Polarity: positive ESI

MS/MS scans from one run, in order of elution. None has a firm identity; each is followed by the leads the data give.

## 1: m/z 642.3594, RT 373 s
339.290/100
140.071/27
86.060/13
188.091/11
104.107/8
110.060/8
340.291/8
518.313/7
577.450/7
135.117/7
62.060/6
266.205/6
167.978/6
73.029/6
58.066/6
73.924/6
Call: Small ions: 140.071 C7H10NO2+, 135.117 C10H15+, 110.060 C6H8NO+, 104.107 C5H14NO+, 86.060 C4H8NO+, 73.029 C3H5O2+, 62.060 C2H8NO+, 58.066 C3H8N+.

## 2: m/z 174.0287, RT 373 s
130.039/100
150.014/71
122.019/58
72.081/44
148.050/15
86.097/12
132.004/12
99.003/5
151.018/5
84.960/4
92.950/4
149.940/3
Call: Neutral losses: CO2 to 130.039. Small ions: 130.039 C7H4N3+.

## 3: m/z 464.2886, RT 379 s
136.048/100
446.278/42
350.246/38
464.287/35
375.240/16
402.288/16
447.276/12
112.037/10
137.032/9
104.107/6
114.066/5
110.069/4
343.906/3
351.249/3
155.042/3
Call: Neutral losses: H2O to 446.278. Small ions: 114.066 C4H8N3O+, 104.107 C5H14NO+. Ranked ion formulas (unconfirmed): C26H39N3NaO3+ (81% of fragment height).

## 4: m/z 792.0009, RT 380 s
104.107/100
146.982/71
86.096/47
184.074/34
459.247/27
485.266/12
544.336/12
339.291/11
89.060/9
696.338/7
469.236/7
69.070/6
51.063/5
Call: Small ions: 104.107 C5H14NO+, 89.060 C4H9O2+, 86.096 C5H12N+, 69.070 C5H9+.

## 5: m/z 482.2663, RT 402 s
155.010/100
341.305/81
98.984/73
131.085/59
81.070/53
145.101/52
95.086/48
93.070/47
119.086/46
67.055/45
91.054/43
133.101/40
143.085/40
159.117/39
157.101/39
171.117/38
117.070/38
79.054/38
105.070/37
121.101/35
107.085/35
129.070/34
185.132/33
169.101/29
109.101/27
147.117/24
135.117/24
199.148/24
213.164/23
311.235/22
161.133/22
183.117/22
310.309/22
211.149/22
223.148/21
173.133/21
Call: Ranked ion formulas (unconfirmed): C25H41NO6P+ (100% of fragment height). If right, neutral C25H40NO6P, [M+H]+. Assuming C25H41NO6P+: fragment formulas: 311.235 C15H36O4P+, 223.148 C17H19+, 213.164 C16H21+, 211.149 C16H19+, 199.148 C15H19+, 185.132 C14H17+, 183.117 C14H15+, 173.133 C13H17+, 171.117 C13H15+, 169.101 C13H13+, 161.133 C12H17+, 159.117 C12H15+, 157.101 C12H13+, 155.010 C3H8O5P+, 147.117 C11H15+, 145.101 C11H13+, 143.085 C11H11+, 135.117 C10H15+, 133.101 C10H13+, 131.085 C10H11+, 129.070 C10H9+, 121.101 C9H13+, 119.086 C9H11+, 117.070 C9H9+, 109.101 C8H13+, 107.085 C8H11+, 105.070 C8H9+, 98.984 H4O4P+, 95.086 C7H11+, 93.070 C7H9+, 91.054 C7H7+, 81.070 C6H9+, 79.054 C6H7+, 67.055 C5H7+.

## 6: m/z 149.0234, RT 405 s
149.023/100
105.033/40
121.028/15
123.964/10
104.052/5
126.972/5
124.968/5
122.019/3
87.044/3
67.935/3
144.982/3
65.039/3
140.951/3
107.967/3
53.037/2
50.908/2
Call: Tentative composition C8H5O3+. Possibly formed in the source.
Peaks:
- 149.023 = precursor
- 121.028 = C7H5O2+
- 105.033 = C7H5O+
- 65.039 = C5H5+

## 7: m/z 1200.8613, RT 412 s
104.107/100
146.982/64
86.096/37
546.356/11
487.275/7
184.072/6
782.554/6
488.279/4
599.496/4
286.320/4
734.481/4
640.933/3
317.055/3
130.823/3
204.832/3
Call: Small ions: 104.107 C5H14NO+, 86.096 C5H12N+.

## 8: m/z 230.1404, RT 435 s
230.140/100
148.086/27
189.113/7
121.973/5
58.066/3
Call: Tentative composition C12H16N5+. A better scan would help confirm this.
Peaks:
- 230.140 = precursor
- 189.113 = C10H13N4+
- 148.086 = C8H10N3+
- 58.066 = C3H8N+

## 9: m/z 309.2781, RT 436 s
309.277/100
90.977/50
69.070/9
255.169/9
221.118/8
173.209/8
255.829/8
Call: Tentative composition C20H37O2+.

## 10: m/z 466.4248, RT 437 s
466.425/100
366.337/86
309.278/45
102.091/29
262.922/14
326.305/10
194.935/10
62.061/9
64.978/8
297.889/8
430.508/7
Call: Ion C29H56NO3+, likely [M+H]+ of C29H55NO3; structure open.
Peaks:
- 466.425 = precursor
- 366.337 = C23H44NO2+
- 326.305 = C20H40NO2+
- 309.278 = C20H37O2+
- 102.091 = C5H12NO+
- 62.061 = C2H8NO+
Structure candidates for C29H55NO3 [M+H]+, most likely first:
- 0.18 CCCCCCCCC=CCCCCCCCC(=O)OCCN1C(C)(C)CC(O)CC1(C)C (in silico)
- 0.82 other

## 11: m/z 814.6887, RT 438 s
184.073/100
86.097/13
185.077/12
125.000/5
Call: Lipid SM 42:2;O2 (C47H93N2O6P, [M+H]+); chains and positions are not fixed. What was isolated is the M+1 isotope of that ion.

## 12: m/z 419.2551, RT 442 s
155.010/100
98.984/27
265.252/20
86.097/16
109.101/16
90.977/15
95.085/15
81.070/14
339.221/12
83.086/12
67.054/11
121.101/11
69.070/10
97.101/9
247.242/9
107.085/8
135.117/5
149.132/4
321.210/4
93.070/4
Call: Small ions: 135.117 C10H15+, 121.101 C9H13+, 109.101 C8H13+, 107.085 C8H11+, 97.101 C7H13+, 95.085 C7H11+, 86.097 C5H12N+, 83.086 C6H11+, 81.070 C6H9+, 69.070 C5H9+, 67.054 C5H7+.

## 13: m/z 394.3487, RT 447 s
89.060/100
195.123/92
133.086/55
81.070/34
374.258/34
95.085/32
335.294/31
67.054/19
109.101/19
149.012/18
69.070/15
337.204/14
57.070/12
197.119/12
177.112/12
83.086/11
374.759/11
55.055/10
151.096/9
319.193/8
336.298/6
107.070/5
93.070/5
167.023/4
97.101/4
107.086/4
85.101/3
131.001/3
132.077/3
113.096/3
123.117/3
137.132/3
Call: Small ions: 133.086 C6H13O3+, 109.101 C8H13+, 107.070 C4H11O3+, 95.085 C7H11+, 89.060 C4H9O2+, 83.086 C6H11+, 81.070 C6H9+, 69.070 C5H9+, 67.054 C5H7+, 57.070 C4H9+, 55.055 C4H7+.

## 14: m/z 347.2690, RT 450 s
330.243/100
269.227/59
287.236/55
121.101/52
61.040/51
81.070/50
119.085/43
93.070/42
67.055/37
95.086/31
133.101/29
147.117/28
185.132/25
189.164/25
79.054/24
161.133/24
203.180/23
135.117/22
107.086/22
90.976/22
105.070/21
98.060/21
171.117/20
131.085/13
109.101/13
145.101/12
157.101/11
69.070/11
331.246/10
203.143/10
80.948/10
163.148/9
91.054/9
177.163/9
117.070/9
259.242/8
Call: Ion C21H35N2O2+, likely [M+H]+ of C21H34N2O2; structure open.
Peaks:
- 330.243 = C21H32NO2+
- 287.236 = C20H31O+
- 269.227 = C20H29+
- 259.242 = C19H31+
- 203.180 = C15H23+
- 203.143 = C14H19O+
- 189.164 = C14H21+
- 185.132 = C14H17+
- 177.163 = C13H21+
- 171.117 = C13H15+
- 163.148 = C12H19+
- 161.133 = C12H17+
- 157.101 = C12H13+
- 147.117 = C11H15+
- 145.101 = C11H13+
- 135.117 = C10H15+
- 133.101 = C10H13+
- 131.085 = C10H11+
- 121.101 = C9H13+
- 119.085 = C9H11+
- 117.070 = C9H9+
- 109.101 = C8H13+
- 107.086 = C8H11+
- 105.070 = C8H9+
- 98.060 = C5H8NO+
- 95.086 = C7H11+
- 93.070 = C7H9+
- 91.054 = C7H7+
- 81.070 = C6H9+
- 79.054 = C6H7+
- 69.070 = C5H9+
- 67.055 = C5H7+
Structure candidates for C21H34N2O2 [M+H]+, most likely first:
- 0.19 CCCCCC=CCC=CCC=CCC=CCCCC(=O)NC(N)=O (in silico)
- 0.81 other

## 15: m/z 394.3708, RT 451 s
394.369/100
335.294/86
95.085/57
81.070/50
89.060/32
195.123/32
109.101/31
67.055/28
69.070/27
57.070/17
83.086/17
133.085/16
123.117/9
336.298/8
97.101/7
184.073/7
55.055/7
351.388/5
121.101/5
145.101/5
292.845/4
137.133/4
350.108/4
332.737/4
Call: Small ions: 145.101 C11H13+, 137.133 C10H17+, 123.117 C9H15+, 121.101 C9H13+, 109.101 C8H13+, 97.101 C7H13+, 95.085 C7H11+, 89.060 C4H9O2+, 83.086 C6H11+, 81.070 C6H9+, 69.070 C5H9+, 67.055 C5H7+, 57.070 C4H9+, 55.055 C4H7+.

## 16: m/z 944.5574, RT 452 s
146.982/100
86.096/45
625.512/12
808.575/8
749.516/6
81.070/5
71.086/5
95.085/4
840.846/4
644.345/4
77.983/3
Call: Small ions: 86.096 C5H12N+, 81.070 C6H9+, 71.086 C5H11+.
